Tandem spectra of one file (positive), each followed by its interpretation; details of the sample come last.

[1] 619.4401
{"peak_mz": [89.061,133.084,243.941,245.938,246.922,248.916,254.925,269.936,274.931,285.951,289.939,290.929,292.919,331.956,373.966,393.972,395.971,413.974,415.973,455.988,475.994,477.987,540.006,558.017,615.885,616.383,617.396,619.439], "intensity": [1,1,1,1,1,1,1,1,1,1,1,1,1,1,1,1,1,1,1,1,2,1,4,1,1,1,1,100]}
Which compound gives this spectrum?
Composition C31H64NaO10+; not identified further. Another ion of the same compound would help confirm this. It comes off at 396 s.

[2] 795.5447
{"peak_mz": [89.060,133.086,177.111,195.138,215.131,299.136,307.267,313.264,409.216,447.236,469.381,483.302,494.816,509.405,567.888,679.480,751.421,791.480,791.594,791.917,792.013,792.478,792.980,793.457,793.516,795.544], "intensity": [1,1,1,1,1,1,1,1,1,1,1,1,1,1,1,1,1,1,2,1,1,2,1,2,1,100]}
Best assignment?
Best ion formula, uncertain: C39H80NaO14+. Another ion of the same compound would help confirm this. It comes off at 391 s.

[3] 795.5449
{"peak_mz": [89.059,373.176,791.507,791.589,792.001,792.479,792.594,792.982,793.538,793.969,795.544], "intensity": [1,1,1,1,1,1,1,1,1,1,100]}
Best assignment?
Best ion formula, uncertain: C39H80NaO14+. Another ion of the same compound would help confirm this. It comes off at 394 s.

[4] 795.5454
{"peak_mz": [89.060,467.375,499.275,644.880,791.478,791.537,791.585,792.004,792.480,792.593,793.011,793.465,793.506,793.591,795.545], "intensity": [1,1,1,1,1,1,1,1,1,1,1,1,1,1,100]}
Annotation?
Best ion formula, uncertain: C39H80NaO14+. Another ion of the same compound would help confirm this. It comes off at 392 s.

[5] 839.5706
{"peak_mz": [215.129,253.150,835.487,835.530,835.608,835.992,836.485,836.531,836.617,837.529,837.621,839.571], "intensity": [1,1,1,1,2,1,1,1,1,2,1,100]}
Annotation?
Best ion formula, uncertain: C41H84NaO15+. Another ion of the same compound would help confirm this. It comes off at 391 s.

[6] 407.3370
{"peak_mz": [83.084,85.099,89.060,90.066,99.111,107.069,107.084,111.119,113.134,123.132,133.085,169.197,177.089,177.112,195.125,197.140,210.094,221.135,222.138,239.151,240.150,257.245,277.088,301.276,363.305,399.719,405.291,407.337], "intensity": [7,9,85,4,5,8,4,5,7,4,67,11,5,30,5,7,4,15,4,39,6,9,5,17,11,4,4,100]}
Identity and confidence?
[M+H]+ of C22H46O6; a weak lead is Laureth-5, CCCCCCCCCCCCOCCOCCOCCOCCOCCO or something close to it. Class: Organooxygen compounds. A better scan would help confirm this. It comes off at 389 s.
Candidates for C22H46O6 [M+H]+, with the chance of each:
Laureth-5, CCCCCCCCCCCCOCCOCCOCCOCCOCCO: 0.69
CCCCCCCCC(C)CCOCCOCCOCCOCCOCCO: 0.04
CCCCCCC(C)CCCCOCCOCCOCCOCCOCCO: 0.03
none of these: 0.24

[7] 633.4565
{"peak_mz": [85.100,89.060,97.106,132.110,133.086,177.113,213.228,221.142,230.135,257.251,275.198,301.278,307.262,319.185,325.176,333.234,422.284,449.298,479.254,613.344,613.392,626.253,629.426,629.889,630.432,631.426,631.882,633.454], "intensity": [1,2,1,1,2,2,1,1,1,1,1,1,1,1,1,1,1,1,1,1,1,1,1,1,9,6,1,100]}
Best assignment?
By mass alone: 133.086 C6H13O3+, 89.060 C4H9O2+. Possible markers: 133.086 (polyethylene glycol unit), 89.060 (polyethylene glycol unit). It comes off at 395 s.

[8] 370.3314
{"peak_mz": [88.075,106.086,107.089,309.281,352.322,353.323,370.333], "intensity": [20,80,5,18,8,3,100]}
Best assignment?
Composition C22H44NO3+; not identified further. A better scan would help confirm this. It comes off at 397 s.
Assigned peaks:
m/z 88.075 C4H10NO+
m/z 106.086 C4H12NO2+
m/z 370.333 C22H44NO3+ precursor

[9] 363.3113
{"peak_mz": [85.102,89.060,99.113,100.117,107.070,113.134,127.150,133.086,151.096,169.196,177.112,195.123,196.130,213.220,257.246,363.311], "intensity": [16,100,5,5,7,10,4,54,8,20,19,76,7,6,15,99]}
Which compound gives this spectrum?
[M+H]+ of C20H42O5; a weak lead is 3,6,9,12-Tetraoxatetracosan-1-ol, CCCCCCCCCCCCOCCOCCOCCOCCO or something close to it. It comes off at 388 s.
Assigned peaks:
m/z 85.102 C6H13+
m/z 107.070 C4H11O3+
m/z 151.096 C6H15O4+
m/z 195.123 C8H19O5+
m/z 363.311 C20H43O5+ precursor
Candidates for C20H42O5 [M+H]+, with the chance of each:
3,6,9,12-Tetraoxatetracosan-1-ol, CCCCCCCCCCCCOCCOCCOCCOCCO: 0.40
none of these: 0.60

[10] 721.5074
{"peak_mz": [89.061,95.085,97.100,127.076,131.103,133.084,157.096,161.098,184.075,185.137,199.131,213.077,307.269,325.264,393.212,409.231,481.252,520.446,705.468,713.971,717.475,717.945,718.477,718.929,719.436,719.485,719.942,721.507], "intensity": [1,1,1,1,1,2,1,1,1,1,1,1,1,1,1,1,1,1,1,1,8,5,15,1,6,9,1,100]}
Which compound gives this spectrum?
By mass alone: 97.100 C7H13+, 95.085 C7H11+. It comes off at 391 s.

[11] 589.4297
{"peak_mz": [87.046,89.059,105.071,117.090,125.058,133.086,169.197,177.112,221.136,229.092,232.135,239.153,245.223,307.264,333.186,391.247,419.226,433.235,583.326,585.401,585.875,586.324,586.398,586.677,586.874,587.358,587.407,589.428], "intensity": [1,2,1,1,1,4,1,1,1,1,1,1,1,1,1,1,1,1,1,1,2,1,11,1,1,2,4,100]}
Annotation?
Best ion formula, uncertain: C30H62NaO9+. A better scan would help confirm this. It comes off at 396 s.

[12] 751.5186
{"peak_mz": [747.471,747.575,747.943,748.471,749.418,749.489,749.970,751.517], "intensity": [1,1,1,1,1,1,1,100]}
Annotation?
Best ion formula, uncertain: C37H76NaO13+. Another ion of the same compound would help confirm this. It comes off at 395 s.

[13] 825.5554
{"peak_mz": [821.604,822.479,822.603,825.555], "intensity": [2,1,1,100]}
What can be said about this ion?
Best ion formula, uncertain: C40H82NaO15+. Another ion of the same compound would help confirm this. It comes off at 381 s.

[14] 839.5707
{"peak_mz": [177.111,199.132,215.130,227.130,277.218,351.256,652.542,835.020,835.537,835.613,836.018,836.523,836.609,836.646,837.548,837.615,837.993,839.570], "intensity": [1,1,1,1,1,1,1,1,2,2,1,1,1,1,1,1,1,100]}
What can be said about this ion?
Best ion formula, uncertain: C41H84NaO15+. Another ion of the same compound would help confirm this. It comes off at 393 s.

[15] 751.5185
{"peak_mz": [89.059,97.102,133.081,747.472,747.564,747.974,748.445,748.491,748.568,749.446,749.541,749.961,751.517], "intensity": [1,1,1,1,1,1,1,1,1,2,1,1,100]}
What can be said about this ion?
Composition C37H76NaO13+; not identified further. Another ion of the same compound would help confirm this. It comes off at 393 s.
